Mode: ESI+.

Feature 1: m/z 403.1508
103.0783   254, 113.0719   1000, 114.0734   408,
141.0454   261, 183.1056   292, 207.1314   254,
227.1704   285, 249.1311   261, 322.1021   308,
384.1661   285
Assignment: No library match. No confident formula. By mass alone: 113.0719 C5H9N2O+. Elutes at 170 s.

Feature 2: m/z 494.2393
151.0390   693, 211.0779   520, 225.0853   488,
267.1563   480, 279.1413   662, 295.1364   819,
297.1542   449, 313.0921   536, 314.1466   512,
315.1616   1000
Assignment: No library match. Formula candidates: C25H36NO9+ 0.22. Elutes at 166 s.

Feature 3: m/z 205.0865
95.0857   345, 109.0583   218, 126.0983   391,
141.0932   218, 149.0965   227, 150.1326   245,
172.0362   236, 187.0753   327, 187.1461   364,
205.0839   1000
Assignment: Tentative composition C12H13O3+. May be an in-source fragment. Some main peaks are unassigned, so the spectrum may be mixed. Elutes at 149 s.

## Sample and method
Acquired on: maXis
Sample: method: reverse phase C18, positive ESI, Maxis Impact II; run type: blank
Dataset: Lululemon clothes study
